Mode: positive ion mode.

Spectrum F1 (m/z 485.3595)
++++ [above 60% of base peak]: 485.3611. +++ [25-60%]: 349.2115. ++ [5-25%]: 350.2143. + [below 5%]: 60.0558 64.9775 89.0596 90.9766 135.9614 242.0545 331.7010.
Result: Best ion formula, uncertain: C26H49N2O6+. This ion alone may not settle the call. Eluted at 465 s.

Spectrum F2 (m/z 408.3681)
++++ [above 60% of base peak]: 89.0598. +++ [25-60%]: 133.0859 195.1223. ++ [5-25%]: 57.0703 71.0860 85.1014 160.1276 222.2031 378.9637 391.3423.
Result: [M+NH4]+ of C22H46O5; a weak lead is 2-[2-[2-(2-tetradecoxyethoxy)ethoxy]ethoxy]ethanol, CCCCCCCCCCCCCCOCCOCCOCCOCCO or something close to it. Likely class: Organooxygen compounds. Eluted at 469 s.
Chance of each structure for C22H46O5 [M+NH4]+: 2-[2-[2-(2-tetradecoxyethoxy)ethoxy]ethoxy]ethanol, CCCCCCCCCCCCCCOCCOCCOCCOCCO, p=66% | none of these, p=34%
Peak assignments: 391.3423: C22H47O5+ (loss of NH3) | 195.1223: C8H19O5+ | 85.1014: C6H13+ | 71.0860: C5H11+ | 57.0703: C4H9+

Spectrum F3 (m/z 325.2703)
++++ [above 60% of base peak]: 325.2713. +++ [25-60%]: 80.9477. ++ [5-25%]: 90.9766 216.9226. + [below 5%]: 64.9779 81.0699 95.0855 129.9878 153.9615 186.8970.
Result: Best ion formula, uncertain: C18H38NaO3+. This ion alone may not settle the call. Eluted at 471 s.

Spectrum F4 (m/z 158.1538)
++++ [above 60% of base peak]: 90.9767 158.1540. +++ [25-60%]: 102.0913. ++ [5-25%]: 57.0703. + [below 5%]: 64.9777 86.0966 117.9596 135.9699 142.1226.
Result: Ion C9H20NO+, likely [M+H]+ of C9H19NO; structure open. Eluted at 472 s.

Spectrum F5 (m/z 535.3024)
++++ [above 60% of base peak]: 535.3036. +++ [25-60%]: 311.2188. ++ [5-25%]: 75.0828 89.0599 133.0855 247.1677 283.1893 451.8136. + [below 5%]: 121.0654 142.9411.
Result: Best ion formula, uncertain: C31H44NaO6+. This ion alone may not settle the call. Eluted at 473 s.
Peak assignments: 535.3036: C31H44NaO6+ precursor | 311.2188: C16H32NaO4+ | 247.1677: C14H24NaO2+ | 121.0654: C8H9O+

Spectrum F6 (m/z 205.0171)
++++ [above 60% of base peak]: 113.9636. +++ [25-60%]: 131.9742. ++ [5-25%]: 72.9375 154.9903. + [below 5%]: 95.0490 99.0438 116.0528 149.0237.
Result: Likely inorganic or metal-containing ion. Eluted at 474 s.

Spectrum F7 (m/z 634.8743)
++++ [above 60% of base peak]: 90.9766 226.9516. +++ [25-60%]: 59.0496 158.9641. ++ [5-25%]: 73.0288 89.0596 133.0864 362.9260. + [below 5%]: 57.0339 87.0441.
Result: Likely inorganic or metal-containing ion. Eluted at 474 s.

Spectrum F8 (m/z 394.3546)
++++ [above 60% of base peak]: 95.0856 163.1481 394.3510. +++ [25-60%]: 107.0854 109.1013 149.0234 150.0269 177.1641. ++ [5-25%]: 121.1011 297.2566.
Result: Best ion formula, uncertain: C29H45+. The selected precursor is its M+1 isotope peak. Eluted at 476 s.

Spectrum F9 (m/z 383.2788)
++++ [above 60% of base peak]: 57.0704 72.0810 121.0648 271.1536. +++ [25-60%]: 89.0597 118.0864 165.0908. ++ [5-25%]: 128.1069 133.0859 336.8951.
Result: Likely Triton X-45(n=4), CC(C)(C)CC(C)(C)c1ccc(OCCOCCOCCOCCO)cc1 (C22H38O5, [M+H]+). Eluted at 477 s.
Chance of each structure for C22H38O5 [M+H]+: Triton X-45(n=4), CC(C)(C)CC(C)(C)c1ccc(OCCOCCOCCOCCO)cc1, p=73% | none of these, p=27%
Peak assignments: 271.1536: C14H23O5+ from *c1ccc(OCCOCCOCCOCCO)cc1 | 165.0908: C10H13O2+ | 121.0648: C8H9O+ | 57.0704: C4H9+ from *C(C)(C)C

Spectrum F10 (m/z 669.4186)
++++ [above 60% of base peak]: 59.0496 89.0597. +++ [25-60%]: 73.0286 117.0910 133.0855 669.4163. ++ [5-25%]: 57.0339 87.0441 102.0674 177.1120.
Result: Formula candidates: C36H61O11+ (score 0.20, explains 78%). By mass alone: 117.0910 C6H13O2+, 89.0597 C4H9O2+, 87.0441 C4H7O2+, 73.0286 C3H5O2+, 59.0496 C3H7O+, 57.0339 C3H5O+. Often a marker: 89.0597 (polyethylene glycol unit); isomers are possible. Eluted at 478 s.

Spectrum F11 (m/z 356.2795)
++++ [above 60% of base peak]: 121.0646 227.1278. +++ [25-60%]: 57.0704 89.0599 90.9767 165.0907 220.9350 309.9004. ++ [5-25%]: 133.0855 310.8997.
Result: [M+NH4]+ of C20H34O4; a weak lead is CC(C)(C)CC(C)(C)c1ccc(OCCOCCOCCO)cc1 or something close to it. Eluted at 478 s.
Chance of each structure for C20H34O4 [M+NH4]+: CC(C)(C)CC(C)(C)c1ccc(OCCOCCOCCO)cc1, p=41% | none of these, p=59%
Peak assignments: 227.1278: C12H19O4+ (loss of C8H19N) | 165.0907: C10H13O2+ (loss of C10H25NO2) | 121.0646: C8H9O+ | 57.0704: C4H9+

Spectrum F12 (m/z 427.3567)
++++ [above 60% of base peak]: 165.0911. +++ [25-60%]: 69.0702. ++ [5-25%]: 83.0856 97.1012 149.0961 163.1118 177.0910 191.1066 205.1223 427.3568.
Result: Ion C29H47O2+, likely [M+H]+ of C29H46O2; structure open. Eluted at 478 s.
Chance of each structure for C29H46O2 [M+H]+: CC(C)=CCCC(C)=CCCC(C)CCCC1(C)CCc2c(C)c(O)c(C)c(C)c2O1, p=49% | none of these, p=51%
Peak assignments: 427.3568: C29H47O2+ precursor | 205.1223: C13H17O2+ | 191.1066: C12H15O2+ | 177.0910: C11H13O2+ | 165.0911: C10H13O2+ | 163.1118: C11H15O+ | 149.0961: C10H13O+ | 97.1012: C7H13+ | 83.0856: C6H11+ | 69.0702: C5H9+

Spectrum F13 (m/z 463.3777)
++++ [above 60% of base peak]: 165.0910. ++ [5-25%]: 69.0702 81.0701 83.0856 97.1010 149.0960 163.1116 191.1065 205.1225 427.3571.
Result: [M+H]+ of C29H50O4; a weak lead is Cc1c(C)c2c(c(C)c1O)CCC(C)(CCCC(C)CCCC(C)(O)CCCC(C)(C)O)O2 or something close to it. Eluted at 479 s.
Chance of each structure for C29H50O4 [M+H]+: Cc1c(C)c2c(c(C)c1O)CCC(C)(CCCC(C)CCCC(C)(O)CCCC(C)(C)O)O2, p=15% | Cc1c(C)c2c(c(C)c1O)CCC(C)(CCCC(C)CC(O)CC(C)CCCC(C)(C)O)O2, p=5% | none of these, p=80%
Peak assignments: 427.3571: C29H47O2+ (loss of 2 H2O) | 205.1225: C13H17O2+ | 191.1065: C12H15O2+ | 165.0910: C10H13O2+ | 163.1116: C11H15O+ | 149.0960: C10H13O+ | 97.1010: C7H13+ | 83.0856: C6H11+ | 81.0701: C6H9+ | 69.0702: C5H9+

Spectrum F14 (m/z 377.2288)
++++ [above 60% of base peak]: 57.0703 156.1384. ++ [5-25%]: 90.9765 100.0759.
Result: Formula candidates: C17H33N2O7+ (score 0.20, explains 75%). By mass alone: 156.1384 C9H18NO+, 100.0759 C5H10NO+, 57.0703 C4H9+. Eluted at 479 s.

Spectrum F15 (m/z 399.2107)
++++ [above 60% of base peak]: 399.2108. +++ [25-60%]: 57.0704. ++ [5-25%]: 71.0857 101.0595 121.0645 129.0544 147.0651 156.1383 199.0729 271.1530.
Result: By mass alone: 156.1383 C9H18NO+, 129.0544 C6H9O3+, 101.0595 C5H9O2+, 71.0857 C5H11+, 57.0704 C4H9+. Eluted at 479 s.

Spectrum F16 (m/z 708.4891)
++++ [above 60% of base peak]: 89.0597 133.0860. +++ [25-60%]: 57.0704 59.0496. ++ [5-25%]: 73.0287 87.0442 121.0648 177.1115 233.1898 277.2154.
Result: Likely Octoxynol-11, CC(C)(C)CC(C)(C)c1ccc(OCCOCCOCCOCCOCCOCCOCCOCCOCCOCCOCCO)cc1 (C36H66O12, [M+NH4]+). Eluted at 480 s.
Chance of each structure for C36H66O12 [M+NH4]+: Octoxynol-11, CC(C)(C)CC(C)(C)c1ccc(OCCOCCOCCOCCOCCOCCOCCOCCOCCOCCOCCO)cc1, p=73% | CCCCCCCCc1ccc(OCCOCCOCCOCCOCCOCCOCCOCCOCCOCCOCCO)cc1, p=3% | none of these, p=24%
Peak assignments: 277.2154: C18H29O2+ from *CCOCCOc1ccc(C(C)(C)CC(C)(C)C)cc1 | 233.1898: C16H25O+ from *CCOc1ccc(C(C)(C)CC(C)(C)C)cc1 | 177.1115: C8H17O4+ from *CCOCCOCCOCCO | 133.0860: C6H13O3+ from *CCOCCOCCO | 121.0648: C8H9O+ | 89.0597: C4H9O2+ from *CCOCCO | 87.0442: C4H7O2+ | 73.0287: C3H5O2+ | 59.0496: C3H7O+ | 57.0704: C4H9+ from *C(C)(C)C

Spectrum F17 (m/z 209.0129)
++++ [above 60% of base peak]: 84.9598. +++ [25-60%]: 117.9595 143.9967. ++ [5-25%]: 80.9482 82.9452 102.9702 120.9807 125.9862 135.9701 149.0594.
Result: Likely inorganic or metal-containing ion. Eluted at 480 s.

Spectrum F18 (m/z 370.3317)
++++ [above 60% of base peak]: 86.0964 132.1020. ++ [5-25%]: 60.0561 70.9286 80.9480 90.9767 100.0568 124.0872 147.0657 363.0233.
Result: Ion C22H44NO3+, likely [M+H]+ of C22H43NO3; structure open. Likely class: Carboxylic acids and derivatives. Eluted at 482 s.
Chance of each structure for C22H43NO3 [M+H]+: Leu-C16:0, CCCCCCCCCCCCCCCC(=O)NC(CC(C)C)C(=O)O, p=20% | none of these, p=80%
Peak assignments: 132.1020: C6H14NO2+ | 86.0964: C5H12N+

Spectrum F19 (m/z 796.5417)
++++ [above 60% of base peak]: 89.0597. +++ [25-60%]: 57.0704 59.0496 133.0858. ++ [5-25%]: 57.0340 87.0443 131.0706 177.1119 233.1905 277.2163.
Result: [M+NH4]+ of C40H74O14; best candidate, uncertain: Triton X-100.13, CC(C)(C)CC(C)(C)c1ccc(OCCOCCOCCOCCOCCOCCOCCOCCOCCOCCOCCOCCOCCO)cc1. Eluted at 483 s.
Chance of each structure for C40H74O14 [M+NH4]+: Triton X-100.13, CC(C)(C)CC(C)(C)c1ccc(OCCOCCOCCOCCOCCOCCOCCOCCOCCOCCOCCOCCOCCO)cc1, p=52% | CCCCCCCCc1ccc(OCCOCCOCCOCCOCCOCCOCCOCCOCCOCCOCCOCCOCCO)cc1, p=16% | none of these, p=32%
Peak assignments: 277.2163: C18H29O2+ | 233.1905: C16H25O+ | 177.1119: C8H17O4+ | 133.0858: C6H13O3+ | 131.0706: C6H11O3+ | 89.0597: C4H9O2+ | 87.0443: C4H7O2+ | 59.0496: C3H7O+ | 57.0704: C4H9+ | 57.0340: C3H5O+

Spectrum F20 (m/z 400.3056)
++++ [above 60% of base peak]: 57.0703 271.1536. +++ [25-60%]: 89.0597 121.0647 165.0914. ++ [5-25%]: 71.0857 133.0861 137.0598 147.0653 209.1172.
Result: Likely Triton X-45(n=4), CC(C)(C)CC(C)(C)c1ccc(OCCOCCOCCOCCO)cc1 (C22H38O5, [M+NH4]+). Eluted at 483 s.
Chance of each structure for C22H38O5 [M+NH4]+: Triton X-45(n=4), CC(C)(C)CC(C)(C)c1ccc(OCCOCCOCCOCCO)cc1, p=78% | none of these, p=22%
Peak assignments: 271.1536: C14H23O5+ from *c1ccc(OCCOCCOCCOCCO)cc1 | 209.1172: C12H17O3+ (loss of C10H25NO2) | 165.0914: C10H13O2+ | 147.0653: C6H11O4+ | 137.0598: C8H9O2+ | 121.0647: C8H9O+ | 71.0857: C5H11+ from *CC(C)(C)C | 57.0703: C4H9+ from *C(C)(C)C

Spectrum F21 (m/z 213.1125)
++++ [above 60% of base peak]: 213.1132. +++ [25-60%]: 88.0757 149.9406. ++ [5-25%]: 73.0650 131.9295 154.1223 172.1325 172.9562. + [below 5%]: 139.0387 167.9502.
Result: By mass alone: 88.0757 C4H10NO+, 73.0650 C4H9O+. Eluted at 484 s.

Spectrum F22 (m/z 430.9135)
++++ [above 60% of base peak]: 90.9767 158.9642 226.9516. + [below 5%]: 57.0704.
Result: Likely salt cluster ion: C6H6O12Na7+. Eluted at 485 s.

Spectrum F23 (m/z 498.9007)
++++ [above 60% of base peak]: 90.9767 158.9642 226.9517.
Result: Likely salt cluster ion: C7H3O10F6Na6+. Eluted at 486 s.

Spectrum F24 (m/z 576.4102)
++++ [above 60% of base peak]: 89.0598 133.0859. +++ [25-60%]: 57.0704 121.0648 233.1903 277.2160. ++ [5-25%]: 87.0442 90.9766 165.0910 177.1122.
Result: [M+NH4]+ of C30H54O9; best candidate, uncertain: Anapoe-X-114, CC(C)(C)CC(C)(C)c1ccc(OCCOCCOCCOCCOCCOCCOCCOCCO)cc1. Eluted at 488 s.
Chance of each structure for C30H54O9 [M+NH4]+: Anapoe-X-114, CC(C)(C)CC(C)(C)c1ccc(OCCOCCOCCOCCOCCOCCOCCOCCO)cc1, p=53% | CCCCCCCCc1ccc(OCCOCCOCCOCCOCCOCCOCCOCCO)cc1, p=11% | none of these, p=36%
Peak assignments: 277.2160: C18H29O2+ | 233.1903: C16H25O+ | 177.1122: C8H17O4+ | 165.0910: C10H13O2+ | 133.0859: C6H13O3+ | 121.0648: C8H9O+ | 89.0598: C4H9O2+ | 87.0442: C4H7O2+ | 57.0704: C4H9+

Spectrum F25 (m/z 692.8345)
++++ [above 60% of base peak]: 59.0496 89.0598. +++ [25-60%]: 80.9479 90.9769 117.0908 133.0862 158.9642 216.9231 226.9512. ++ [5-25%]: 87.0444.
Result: Likely inorganic or metal-containing ion. This scan alone may not settle the call. Eluted at 489 s.

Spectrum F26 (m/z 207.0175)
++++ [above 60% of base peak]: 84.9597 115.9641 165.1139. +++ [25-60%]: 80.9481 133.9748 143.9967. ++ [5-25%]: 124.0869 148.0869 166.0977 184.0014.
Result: No confident match or formula. Eluted at 489 s.

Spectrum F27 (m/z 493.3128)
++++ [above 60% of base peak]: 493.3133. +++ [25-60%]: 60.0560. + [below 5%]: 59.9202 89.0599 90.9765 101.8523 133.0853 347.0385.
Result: Likely CC(C)(C)CC(C)(C)c1ccc(OCCOCCOCCOCCOCCOCCO)cc1 (C26H46O7, [M+Na]+). Likely class: Benzene and substituted derivatives. This ion alone may not settle the call. Eluted at 490 s.

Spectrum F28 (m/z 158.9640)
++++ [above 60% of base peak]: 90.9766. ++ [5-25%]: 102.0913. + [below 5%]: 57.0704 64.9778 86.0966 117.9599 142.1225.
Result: Likely inorganic or metal-containing ion. Eluted at 491 s.

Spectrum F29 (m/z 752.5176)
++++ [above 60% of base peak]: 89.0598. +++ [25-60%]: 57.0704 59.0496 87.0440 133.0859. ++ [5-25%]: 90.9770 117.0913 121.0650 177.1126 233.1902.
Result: Likely CC(C)(C)CC(C)(C)c1ccc(OCCOCCOCCOCCOCCOCCOCCOCCOCCOCCOCCOCCO)cc1 (C38H70O13, [M+NH4]+). Eluted at 492 s.
Chance of each structure for C38H70O13 [M+NH4]+: CC(C)(C)CC(C)(C)c1ccc(OCCOCCOCCOCCOCCOCCOCCOCCOCCOCCOCCOCCO)cc1, p=73% | CCCCCCCCc1ccc(OCCOCCOCCOCCOCCOCCOCCOCCOCCOCCOCCOCCO)cc1, p=4% | none of these, p=23%
Peak assignments: 233.1902: C16H25O+ from *CCOc1ccc(C(C)(C)CC(C)(C)C)cc1 | 177.1126: C8H17O4+ from *CCOCCOCCOCCO | 133.0859: C6H13O3+ from *CCOCCOCCO | 121.0650: C8H9O+ | 117.0913: C6H13O2+ | 89.0598: C4H9O2+ from *CCOCCO | 87.0440: C4H7O2+ | 59.0496: C3H7O+ | 57.0704: C4H9+ from *C(C)(C)C

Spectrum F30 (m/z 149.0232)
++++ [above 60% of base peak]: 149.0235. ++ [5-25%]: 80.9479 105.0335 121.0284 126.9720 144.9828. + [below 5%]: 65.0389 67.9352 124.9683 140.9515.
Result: Best ion formula, uncertain: C8H5O3+. Eluted at 492 s.
Peak assignments: 149.0235: C8H5O3+ precursor | 121.0284: C7H5O2+ (loss of CO) | 105.0335: C7H5O+ (loss of CO2) | 65.0389: C5H5+ (loss of C3O3)

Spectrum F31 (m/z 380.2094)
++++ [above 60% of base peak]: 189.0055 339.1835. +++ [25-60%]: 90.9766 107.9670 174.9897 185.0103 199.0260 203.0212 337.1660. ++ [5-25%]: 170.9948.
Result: Likely metal adduct ion. Eluted at 493 s.

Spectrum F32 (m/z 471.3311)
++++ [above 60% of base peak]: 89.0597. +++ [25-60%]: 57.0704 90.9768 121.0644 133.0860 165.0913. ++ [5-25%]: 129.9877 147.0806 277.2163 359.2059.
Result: [M+H]+ of C26H46O7; best candidate, uncertain: CC(C)(C)CC(C)(C)c1ccc(OCCOCCOCCOCCOCCOCCO)cc1. Eluted at 493 s.
Chance of each structure for C26H46O7 [M+H]+: CC(C)(C)CC(C)(C)c1ccc(OCCOCCOCCOCCOCCOCCO)cc1, p=67% | none of these, p=33%
Peak assignments: 359.2059: C18H31O7+ (loss of C8H16) | 277.2163: C18H29O2+ (loss of C8H18O5) | 165.0913: C10H13O2+ | 147.0806: C10H11O+ | 121.0644: C8H9O+ | 57.0704: C4H9+

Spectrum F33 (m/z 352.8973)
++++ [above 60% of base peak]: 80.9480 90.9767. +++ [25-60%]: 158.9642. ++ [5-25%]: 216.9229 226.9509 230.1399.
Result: Likely inorganic or metal-containing ion. Eluted at 494 s.

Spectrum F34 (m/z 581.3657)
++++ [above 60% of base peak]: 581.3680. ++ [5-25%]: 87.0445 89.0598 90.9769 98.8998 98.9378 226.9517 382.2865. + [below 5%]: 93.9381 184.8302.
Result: Best ion formula, uncertain: C30H54NaO9+. This ion alone may not settle the call. Eluted at 495 s.

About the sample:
Species: Homo sapiens
Acquired on: Q Exactive
Treatment: stored in buffer
Method: C18 RP UHPLC positive, Q Exactive
Material: stool
Title: Neurogerm Core buffer-stored samples.
